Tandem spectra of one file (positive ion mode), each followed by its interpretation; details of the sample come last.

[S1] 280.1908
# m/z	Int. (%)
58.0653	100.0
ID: [M+H]+ of C16H25NO3; best candidate, uncertain: Axomadol, COc1cccc(C2(O)CC(O)CCC2CN(C)C)c1. Confidence 0.59. Collision energy 50.
Annotated peaks: 58.0653 C3H8N+
Candidates for C16H25NO3 [M+H]+, with the chance of each: Axomadol, COc1cccc(C2(O)CC(O)CCC2CN(C)C)c1: 59%; other: 41%

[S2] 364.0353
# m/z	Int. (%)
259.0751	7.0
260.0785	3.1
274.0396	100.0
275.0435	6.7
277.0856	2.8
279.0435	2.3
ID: No confident match or formula. Collision energy 20.

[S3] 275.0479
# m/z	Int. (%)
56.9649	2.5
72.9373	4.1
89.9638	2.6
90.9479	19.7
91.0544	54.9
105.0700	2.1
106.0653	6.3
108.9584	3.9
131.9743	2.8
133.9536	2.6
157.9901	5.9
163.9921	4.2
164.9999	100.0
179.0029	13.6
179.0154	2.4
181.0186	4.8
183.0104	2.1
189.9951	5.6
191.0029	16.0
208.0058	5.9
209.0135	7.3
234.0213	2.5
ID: Reads as iron adduct ion (FeC12H15N2O2+). Confidence 0.87. Collision energy 50.

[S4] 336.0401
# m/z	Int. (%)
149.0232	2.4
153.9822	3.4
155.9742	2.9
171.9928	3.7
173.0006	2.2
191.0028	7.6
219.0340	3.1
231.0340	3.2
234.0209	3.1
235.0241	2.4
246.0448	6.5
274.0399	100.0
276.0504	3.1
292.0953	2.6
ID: Reads as metal adduct ion. Confidence 0.59. Collision energy 25.

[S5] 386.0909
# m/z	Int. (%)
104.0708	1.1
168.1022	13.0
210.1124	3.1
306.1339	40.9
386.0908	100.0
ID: Mass differences fit SO3 to 306.1339. Tentative formulas, best first: C16H20NO8S+ (94% of fragment height). If C16H20NO8S+: main product ions: 306.1339 C16H20NO5+, 210.1124 C11H16NO3+, 168.1022 C9H14NO2+. Collision energy 20.

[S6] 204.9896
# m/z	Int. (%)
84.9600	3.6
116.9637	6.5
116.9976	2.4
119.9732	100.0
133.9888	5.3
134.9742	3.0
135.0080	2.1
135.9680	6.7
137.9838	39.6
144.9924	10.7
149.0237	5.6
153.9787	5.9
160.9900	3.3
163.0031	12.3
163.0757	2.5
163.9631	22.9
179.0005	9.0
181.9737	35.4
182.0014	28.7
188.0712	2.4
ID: Reads as inorganic or metal-containing ion. Confidence 0.80. Collision energy 20.

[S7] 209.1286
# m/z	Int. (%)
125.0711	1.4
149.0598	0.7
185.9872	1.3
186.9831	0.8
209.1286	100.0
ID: Ion formula probably C11H17N2O2+. Collision energy 10.

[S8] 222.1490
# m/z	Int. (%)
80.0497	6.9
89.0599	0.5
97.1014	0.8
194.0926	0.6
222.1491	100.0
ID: [M]+ of C13H20NO2; best candidate, uncertain: 8-pyridin-1-ium-1-yloctanoic acid, O=C(O)CCCCCCC[n+]1ccccc1. Confidence 0.64. Collision energy 20.
Annotated peaks: 80.0497 C5H6N+; 97.1014 C7H13+; 222.1491 precursor
Candidates for C13H20NO2 [M]+, with the chance of each: 8-pyridin-1-ium-1-yloctanoic acid, O=C(O)CCCCCCC[n+]1ccccc1: 64%; other: 36%

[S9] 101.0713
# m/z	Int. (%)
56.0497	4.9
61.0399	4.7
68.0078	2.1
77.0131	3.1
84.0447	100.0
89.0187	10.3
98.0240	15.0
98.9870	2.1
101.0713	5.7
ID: C4H9N2O+; most likely C4H8N2O as [M+H]+. No structure assigned. Confidence 0.71. Collision energy 10.
Annotated peaks: 56.0497 C3H6N+ loss of CH3NO; 84.0447 C4H6NO+ loss of NH3; 101.0713 precursor

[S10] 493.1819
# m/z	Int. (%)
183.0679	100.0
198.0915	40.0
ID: Tentative formulas, best first: C23H29N2O10+ (90% of fragment height). Top candidate: [M+H]+ of C23H28N2O10. Collision energy 60.

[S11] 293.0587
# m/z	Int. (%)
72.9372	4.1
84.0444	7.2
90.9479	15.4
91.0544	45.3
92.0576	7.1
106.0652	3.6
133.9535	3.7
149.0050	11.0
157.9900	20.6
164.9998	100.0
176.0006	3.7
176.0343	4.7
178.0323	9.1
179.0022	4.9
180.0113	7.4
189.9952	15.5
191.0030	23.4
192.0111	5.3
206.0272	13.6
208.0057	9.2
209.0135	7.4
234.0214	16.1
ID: Reads as iron adduct ion (FeC12H17N2O3+). Confidence 0.73. Collision energy 50.

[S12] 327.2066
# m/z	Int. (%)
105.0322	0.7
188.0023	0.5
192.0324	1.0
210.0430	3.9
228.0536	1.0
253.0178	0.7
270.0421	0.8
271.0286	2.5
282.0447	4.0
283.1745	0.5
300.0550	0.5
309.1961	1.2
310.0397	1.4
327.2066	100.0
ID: The ion is C20H27N2O2+. This scan alone may not settle the call. Collision energy 20.

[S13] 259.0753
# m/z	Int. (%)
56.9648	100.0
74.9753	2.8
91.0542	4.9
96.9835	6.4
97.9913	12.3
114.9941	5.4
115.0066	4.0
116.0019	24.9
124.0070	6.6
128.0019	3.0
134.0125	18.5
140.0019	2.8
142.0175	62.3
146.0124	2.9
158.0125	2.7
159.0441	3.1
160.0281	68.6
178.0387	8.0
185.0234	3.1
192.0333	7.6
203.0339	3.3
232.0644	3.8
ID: Reads as calcium adduct ion (CaC12H15N2O2+). Confidence 0.90. Collision energy 50.

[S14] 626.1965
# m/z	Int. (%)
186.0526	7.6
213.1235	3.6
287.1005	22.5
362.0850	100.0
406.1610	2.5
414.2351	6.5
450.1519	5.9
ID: Tentative formulas, best first: C34H32N3O7S+ (96% of fragment height). Collision energy 20.

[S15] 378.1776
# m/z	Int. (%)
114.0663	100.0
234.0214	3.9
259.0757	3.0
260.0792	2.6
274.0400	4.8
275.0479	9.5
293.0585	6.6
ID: Small ions: 114.0663 C4H8N3O+. Tentative formulas, best first: C17H24N5O5+ (53% of fragment height). Collision energy 25.

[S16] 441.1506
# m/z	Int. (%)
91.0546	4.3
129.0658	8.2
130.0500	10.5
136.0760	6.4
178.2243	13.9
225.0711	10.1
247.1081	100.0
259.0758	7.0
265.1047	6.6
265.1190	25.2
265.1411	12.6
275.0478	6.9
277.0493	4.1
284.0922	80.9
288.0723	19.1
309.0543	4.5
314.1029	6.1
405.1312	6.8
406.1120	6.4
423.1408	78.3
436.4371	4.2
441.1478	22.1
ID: Ion formula probably C19H25N2O10+. Confidence 0.80. Collision energy 15.
Annotated peaks: 91.0546 C7H7+; 129.0658 C5H9N2O2+; 130.0500 C5H8NO3+; 136.0760 C8H10NO+; 247.1081 C13H15N2O3+; 259.0758 C18H11O2+; 265.1190 C13H17N2O4+; 277.0493 C17H9O4+; 284.0922 C16H14NO4+; 288.0723 C11H14NO8+; 314.1029 C17H16NO5+; 423.1408 C19H23N2O9+ loss of H2O; 441.1478 precursor

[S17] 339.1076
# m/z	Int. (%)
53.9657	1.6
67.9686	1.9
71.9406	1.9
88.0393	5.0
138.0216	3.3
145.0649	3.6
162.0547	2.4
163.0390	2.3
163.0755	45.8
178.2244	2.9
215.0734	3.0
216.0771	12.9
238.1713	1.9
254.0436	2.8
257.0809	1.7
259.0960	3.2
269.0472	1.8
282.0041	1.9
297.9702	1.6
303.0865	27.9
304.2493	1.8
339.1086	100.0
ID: Ion formula probably C16H19O8+. Confidence 0.68. Collision energy 10.
Annotated peaks: 145.0649 C10H9O+; 163.0390 C9H7O3+; 163.0755 C10H11O2+; 259.0960 C15H15O4+ loss of CH4O4; 303.0865 C16H15O6+ loss of 2 H2O; 339.1086 precursor

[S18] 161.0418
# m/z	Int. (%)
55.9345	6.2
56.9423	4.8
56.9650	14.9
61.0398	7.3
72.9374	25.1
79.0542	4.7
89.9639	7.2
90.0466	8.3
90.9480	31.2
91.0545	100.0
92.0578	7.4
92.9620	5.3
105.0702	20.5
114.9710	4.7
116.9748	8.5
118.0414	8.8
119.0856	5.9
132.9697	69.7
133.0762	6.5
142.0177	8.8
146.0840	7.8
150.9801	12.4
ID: No confident match or formula. Collision energy 40.

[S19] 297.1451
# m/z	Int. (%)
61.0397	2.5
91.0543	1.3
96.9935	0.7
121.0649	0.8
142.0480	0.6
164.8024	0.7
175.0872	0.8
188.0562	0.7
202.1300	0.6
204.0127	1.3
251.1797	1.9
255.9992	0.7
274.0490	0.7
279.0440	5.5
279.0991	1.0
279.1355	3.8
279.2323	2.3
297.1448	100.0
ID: The ion is C14H21N2O5+. This scan alone may not settle the call. Collision energy 10.

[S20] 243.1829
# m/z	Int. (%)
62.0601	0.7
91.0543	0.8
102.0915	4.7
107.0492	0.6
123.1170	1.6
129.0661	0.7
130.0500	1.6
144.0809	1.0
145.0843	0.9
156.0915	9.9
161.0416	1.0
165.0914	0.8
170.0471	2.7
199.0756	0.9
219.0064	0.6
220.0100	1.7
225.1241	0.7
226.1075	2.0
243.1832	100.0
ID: Small ions: 129.0661 C5H9N2O2+, 123.1170 C9H15+, 102.0915 C5H12NO+, 91.0543 C7H7+, 62.0601 C2H8NO+. Collision energy 10.

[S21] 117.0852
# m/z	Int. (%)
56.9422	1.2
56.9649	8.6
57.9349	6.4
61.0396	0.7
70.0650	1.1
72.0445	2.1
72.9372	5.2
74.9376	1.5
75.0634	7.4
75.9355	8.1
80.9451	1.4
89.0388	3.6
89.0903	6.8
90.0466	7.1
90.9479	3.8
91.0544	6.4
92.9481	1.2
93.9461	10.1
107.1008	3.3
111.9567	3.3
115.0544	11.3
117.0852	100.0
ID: Mass differences fit CO to 89.0903. Collision energy 30.

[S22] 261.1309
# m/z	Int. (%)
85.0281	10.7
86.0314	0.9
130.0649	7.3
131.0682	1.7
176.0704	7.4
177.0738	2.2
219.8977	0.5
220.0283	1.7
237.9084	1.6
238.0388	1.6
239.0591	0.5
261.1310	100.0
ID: Not annotated. Collision energy 10.

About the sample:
Species named by the depositors: Homo sapiens
Data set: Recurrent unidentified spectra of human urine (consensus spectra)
